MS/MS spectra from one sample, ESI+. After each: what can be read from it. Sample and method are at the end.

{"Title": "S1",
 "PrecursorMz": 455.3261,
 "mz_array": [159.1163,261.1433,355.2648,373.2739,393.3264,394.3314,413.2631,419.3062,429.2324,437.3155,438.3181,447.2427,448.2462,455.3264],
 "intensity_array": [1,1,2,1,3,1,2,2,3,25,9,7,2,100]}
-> C28H43N2O3+; most likely C28H42N2O3 as [M+H]+. No structure assigned. Estimated probability 0.76. RT = 328 s.
Annotated peaks: 159.1163 C12H15+; 437.3155 C28H41N2O2+; 455.3264 C28H43N2O3+ (precursor)

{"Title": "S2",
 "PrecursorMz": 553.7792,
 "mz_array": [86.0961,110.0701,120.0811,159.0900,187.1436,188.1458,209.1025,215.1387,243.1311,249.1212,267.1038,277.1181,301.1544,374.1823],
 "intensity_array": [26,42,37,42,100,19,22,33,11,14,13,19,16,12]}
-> Low-mass fragments fit 159.0900 C10H11N2+, 110.0701 C5H8N3+, 86.0961 C5H12N+. Commonly read as 159.0900 (tryptophan immonium), 110.0701 (histidine immonium), 86.0961 (leucine or isoleucine immonium), though other structures fit. RT = 239 s

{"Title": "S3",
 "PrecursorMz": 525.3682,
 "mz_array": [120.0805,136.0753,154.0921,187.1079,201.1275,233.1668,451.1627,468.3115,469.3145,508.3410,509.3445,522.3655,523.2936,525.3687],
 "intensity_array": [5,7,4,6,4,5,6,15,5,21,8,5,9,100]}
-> Best ion formula, uncertain: C32H49N2O4+. RT = 244 s

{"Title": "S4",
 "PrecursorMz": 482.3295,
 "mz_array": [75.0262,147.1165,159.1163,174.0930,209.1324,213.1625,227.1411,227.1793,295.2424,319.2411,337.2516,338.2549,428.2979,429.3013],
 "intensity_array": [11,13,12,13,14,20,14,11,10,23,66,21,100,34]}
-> Tentatively CSCCNC(=O)CCC(C)C1CCC2C3C(O)CC4CC(O)CCC4(C)C3CC(O)C12C (C27H47NO4S, [M+H]+). Class: Steroids and steroid derivatives. Estimated probability 0.52. RT = 323 s.
Annotated peaks: 75.0262 C3H7S+; 147.1165 C11H15+; 159.1163 C12H15+; 174.0930 C8H16NOS+; 213.1625 C16H21+; 227.1411 C16H19O+; 295.2424 C19H35S+; 319.2411 C24H31+; 337.2516 C24H33O+; 428.2979 C27H42NOS+
Possible structures for C27H47NO4S [M+H]+ (probability): CSCCNC(=O)CCC(C)C1CCC2C3C(O)CC4CC(O)CCC4(C)C3CC(O)C12C, p=0.52; CSCCNC(=O)CCC(C)C1CCC2C3C(O)C(O)C4CC(O)CCC4(C)C3CCC12C, p=0.09; something else, p=0.39

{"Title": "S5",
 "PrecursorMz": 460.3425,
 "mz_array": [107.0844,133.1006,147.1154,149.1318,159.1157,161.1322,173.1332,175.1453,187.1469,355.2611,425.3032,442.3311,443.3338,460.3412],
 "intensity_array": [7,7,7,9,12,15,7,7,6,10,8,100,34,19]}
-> Best ion formula, uncertain: C28H46NO4+. Estimated probability 0.54. RT = 348 s.
Annotated peaks: 107.0844 C8H11+; 133.1006 C10H13+; 147.1154 C11H15+; 149.1318 C11H17+; 159.1157 C12H15+; 161.1322 C12H17+; 187.1469 C14H19+; 355.2611 C24H35O2+; 425.3032 C28H41O3+; 442.3311 C28H44NO3+; 460.3412 C28H46NO4+ (precursor)

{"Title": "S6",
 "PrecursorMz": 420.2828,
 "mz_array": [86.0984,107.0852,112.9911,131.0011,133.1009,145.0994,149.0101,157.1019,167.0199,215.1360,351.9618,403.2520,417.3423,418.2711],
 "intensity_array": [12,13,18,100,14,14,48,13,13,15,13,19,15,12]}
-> Low-mass fragments fit 145.0994 C11H13+, 133.1009 C10H13+, 107.0852 C8H11+. RT = 260 s

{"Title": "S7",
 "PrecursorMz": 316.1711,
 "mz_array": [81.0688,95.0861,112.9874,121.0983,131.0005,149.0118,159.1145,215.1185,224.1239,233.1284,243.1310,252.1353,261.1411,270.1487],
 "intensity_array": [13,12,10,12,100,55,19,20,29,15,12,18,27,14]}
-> Low-mass fragments fit 81.0688 C6H9+. RT = 290 s

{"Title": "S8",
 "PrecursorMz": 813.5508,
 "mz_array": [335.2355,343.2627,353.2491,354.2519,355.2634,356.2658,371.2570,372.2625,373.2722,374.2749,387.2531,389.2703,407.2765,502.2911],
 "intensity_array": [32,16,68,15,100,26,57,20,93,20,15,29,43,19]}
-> Best ion formula, uncertain: C48H77O10+. This ion alone may not settle the call. RT = 305 s

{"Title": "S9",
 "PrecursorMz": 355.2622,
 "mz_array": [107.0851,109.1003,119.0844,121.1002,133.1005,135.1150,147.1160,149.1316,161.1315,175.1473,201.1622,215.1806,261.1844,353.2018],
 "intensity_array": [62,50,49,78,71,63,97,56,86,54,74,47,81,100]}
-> C24H35O2+; most likely C24H38O4 as [M+H-2H2O]+. No structure assigned. Estimated probability 0.87. RT = 333 s.
Annotated peaks: 107.0851 C8H11+; 109.1003 C8H13+; 119.0844 C9H11+; 121.1002 C9H13+; 133.1005 C10H13+; 135.1150 C10H15+; 147.1160 C11H15+; 149.1316 C11H17+; 161.1315 C12H17+; 175.1473 C13H19+; 201.1622 C15H21+; 261.1844 C17H25O2+
Possible structures for C24H38O4 [M+H-2H2O]+ (probability): 3alpha,12beta-Dihydroxy-5beta-chol-9(11)-en-24-oic Acid, CC(CCC(=O)O)C1CCC2C3CCC4CC(O)CCC4(C)C3=CC(O)C12C, p=0.07; CC(CCC(=O)O)C1CCC2C3C(O)CC4CCC=CC4(C)C3CC(O)C12C, p=0.03; something else, p=0.90

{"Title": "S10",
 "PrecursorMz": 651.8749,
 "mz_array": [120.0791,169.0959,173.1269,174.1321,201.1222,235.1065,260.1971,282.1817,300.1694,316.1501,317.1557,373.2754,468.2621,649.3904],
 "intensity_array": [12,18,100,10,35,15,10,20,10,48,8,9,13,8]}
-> Low-mass fragments fit 120.0791 C8H10N+. RT = 277 s

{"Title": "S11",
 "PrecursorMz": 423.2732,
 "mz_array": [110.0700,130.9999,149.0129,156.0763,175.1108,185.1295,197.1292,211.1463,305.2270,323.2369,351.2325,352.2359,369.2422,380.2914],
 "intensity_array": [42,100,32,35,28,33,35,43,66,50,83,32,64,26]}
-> C24H39O6+; most likely C24H38O6 as [M+H]+. No structure assigned. RT = 245 s

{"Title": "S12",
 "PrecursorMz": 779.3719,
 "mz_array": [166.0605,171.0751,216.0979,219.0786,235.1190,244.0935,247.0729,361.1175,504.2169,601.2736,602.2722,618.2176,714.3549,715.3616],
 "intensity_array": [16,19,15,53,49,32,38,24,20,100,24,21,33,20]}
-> Low-mass fragments fit 171.0751 C7H11N2O3+. RT = 235 s

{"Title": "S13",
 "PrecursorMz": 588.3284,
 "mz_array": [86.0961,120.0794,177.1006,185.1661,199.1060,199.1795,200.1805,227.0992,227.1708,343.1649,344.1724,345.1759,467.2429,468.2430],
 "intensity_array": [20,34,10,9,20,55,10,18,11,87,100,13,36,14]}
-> Low-mass fragments fit 120.0794 C8H10N+, 86.0961 C5H12N+. Commonly read as 120.0794 (phenylalanine immonium), though other structures fit. RT = 243 s

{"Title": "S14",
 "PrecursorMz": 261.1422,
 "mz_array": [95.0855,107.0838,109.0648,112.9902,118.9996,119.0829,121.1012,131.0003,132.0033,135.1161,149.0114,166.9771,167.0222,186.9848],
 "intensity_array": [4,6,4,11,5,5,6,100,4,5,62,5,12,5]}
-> Low-mass fragments fit 135.1161 C10H15+, 121.1012 C9H13+. RT = 329 s

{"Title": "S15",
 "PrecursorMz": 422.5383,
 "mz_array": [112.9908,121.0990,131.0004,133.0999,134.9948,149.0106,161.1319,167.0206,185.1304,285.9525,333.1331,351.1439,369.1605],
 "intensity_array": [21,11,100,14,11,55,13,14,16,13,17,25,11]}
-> Low-mass fragments fit 161.1319 C12H17+, 133.0999 C10H13+. RT = 317 s

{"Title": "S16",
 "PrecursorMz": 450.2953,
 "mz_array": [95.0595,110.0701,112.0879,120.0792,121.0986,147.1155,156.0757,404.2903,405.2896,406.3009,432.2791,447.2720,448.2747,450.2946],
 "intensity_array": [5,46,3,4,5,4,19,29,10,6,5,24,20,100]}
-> C24H40N3O5+; most likely C24H39N3O5 as [M+H]+. No structure assigned. Class: Carboxylic acids and derivatives. This scan alone may not settle the call. Estimated probability 0.75. RT = 253 s.
Annotated peaks: 95.0595 C5H7N2+; 110.0701 C5H8N3+; 120.0792 C8H10N+; 147.1155 C11H15+; 156.0757 C6H10N3O2+; 404.2903 C23H38N3O3+; 450.2946 C24H40N3O5+ (precursor)

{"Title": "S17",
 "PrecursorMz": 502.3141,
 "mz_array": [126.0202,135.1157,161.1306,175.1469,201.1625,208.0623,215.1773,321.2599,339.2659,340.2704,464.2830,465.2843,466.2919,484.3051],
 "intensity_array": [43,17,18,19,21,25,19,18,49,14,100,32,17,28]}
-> Losses from the precursor: 2 H2O to 466.2919. Low-mass fragments fit 161.1306 C12H17+, 135.1157 C10H15+. RT = 262 s

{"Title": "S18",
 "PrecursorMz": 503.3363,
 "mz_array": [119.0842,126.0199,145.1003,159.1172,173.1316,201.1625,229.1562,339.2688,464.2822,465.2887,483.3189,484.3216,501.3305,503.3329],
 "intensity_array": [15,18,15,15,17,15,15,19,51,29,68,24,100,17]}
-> Best ion formula, uncertain: C30H47O6+. Some main peaks are unassigned, so the spectrum may be mixed. RT = 292 s

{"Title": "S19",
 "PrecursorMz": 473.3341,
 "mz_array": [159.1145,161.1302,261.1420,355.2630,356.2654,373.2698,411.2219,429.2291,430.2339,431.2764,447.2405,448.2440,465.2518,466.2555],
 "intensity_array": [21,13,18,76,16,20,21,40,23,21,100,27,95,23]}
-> Unknown. RT = 290 s

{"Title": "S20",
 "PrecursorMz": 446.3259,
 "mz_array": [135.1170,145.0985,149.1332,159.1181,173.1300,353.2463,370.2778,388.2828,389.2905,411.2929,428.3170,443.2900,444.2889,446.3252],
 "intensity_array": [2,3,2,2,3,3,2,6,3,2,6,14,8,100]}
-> Composition C27H44NO4+; not identified further. RT = 331 s

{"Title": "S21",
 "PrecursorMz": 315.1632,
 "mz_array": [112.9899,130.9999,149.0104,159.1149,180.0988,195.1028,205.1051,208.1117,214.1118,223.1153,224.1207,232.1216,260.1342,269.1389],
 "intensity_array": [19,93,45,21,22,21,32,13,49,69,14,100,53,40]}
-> Unknown. RT = 303 s

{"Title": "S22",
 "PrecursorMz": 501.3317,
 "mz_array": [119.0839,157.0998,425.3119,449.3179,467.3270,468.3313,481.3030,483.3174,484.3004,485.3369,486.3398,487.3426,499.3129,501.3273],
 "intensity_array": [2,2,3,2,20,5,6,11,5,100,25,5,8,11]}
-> Losses from the precursor: H2O to 483.3174. Candidate ion formulas, none certain: C29H45N2O5+ (score 0.88, explains 57%). Top candidate: [M+H]+ of C29H44N2O5. Assuming C29H45N2O5+: fragment formulas: 484.3004 C29H42NO5+, 483.3174 C29H43N2O4+. RT = 300 s

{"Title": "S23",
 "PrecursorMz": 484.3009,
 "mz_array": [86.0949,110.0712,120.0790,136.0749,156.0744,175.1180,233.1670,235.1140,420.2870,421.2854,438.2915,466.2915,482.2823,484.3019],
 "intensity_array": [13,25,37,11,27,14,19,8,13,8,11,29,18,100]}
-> Low-mass fragments fit 136.0749 C8H10NO+. Commonly read as 136.0749 (tyrosine immonium), though other structures fit. RT = 229 s

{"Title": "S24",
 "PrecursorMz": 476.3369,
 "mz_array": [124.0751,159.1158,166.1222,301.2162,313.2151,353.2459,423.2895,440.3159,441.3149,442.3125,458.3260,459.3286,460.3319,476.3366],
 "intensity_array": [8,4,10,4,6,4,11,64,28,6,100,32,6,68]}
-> Losses from the precursor: H2O to 458.3260. Low-mass fragments fit 166.1222 C10H16NO+, 124.0751 C7H10NO+. RT = 314 s

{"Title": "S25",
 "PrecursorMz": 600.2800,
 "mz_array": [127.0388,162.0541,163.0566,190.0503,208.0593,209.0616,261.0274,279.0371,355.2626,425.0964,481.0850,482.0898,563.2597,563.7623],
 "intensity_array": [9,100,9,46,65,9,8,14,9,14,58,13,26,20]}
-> Low-mass fragments fit 127.0388 C6H7O3+. RT = 333 s

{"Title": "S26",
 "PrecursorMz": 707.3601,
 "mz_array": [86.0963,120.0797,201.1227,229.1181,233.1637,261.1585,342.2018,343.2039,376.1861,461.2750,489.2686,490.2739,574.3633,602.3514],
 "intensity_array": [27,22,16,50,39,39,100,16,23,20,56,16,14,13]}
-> C33H51N6O11+; most likely C33H50N6O11 as [M+H]+. No structure assigned. Estimated probability 0.89. RT = 236 s.
Annotated peaks: 86.0963 C5H12N+; 120.0797 C8H10N+; 201.1227 C9H17N2O3+; 233.1637 C14H21N2O+; 261.1585 C15H21N2O2+; 602.3514 C31H48N5O7+

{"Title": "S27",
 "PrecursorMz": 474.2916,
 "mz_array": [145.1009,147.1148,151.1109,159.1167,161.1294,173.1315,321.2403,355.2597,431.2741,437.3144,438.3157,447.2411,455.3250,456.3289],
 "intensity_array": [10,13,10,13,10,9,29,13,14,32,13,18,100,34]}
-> Low-mass fragments fit 173.1315 C13H17+, 159.1167 C12H15+, 151.1109 C10H15O+, 145.1009 C11H13+. RT = 288 s

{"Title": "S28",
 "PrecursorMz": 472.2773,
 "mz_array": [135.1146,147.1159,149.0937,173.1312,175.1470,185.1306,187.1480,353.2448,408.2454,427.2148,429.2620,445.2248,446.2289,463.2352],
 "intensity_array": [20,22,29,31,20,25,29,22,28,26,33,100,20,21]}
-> Low-mass fragments fit 173.1312 C13H17+, 147.1159 C11H15+. RT = 307 s

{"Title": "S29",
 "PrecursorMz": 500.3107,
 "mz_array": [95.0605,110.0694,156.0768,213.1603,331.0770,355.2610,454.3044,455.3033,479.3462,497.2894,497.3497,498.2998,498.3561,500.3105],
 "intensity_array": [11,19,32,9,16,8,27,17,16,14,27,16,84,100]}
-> Losses from the precursor: CH2O2 to 454.3044. Low-mass fragments fit 95.0605 C5H7N2+. RT = 276 s

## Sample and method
Organism: Mus musculus
MS platform: maXis
Study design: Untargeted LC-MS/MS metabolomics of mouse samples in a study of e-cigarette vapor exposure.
Extract: methanol
Method: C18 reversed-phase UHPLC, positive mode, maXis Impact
Dataset: SEED - - E-cig
MassIVE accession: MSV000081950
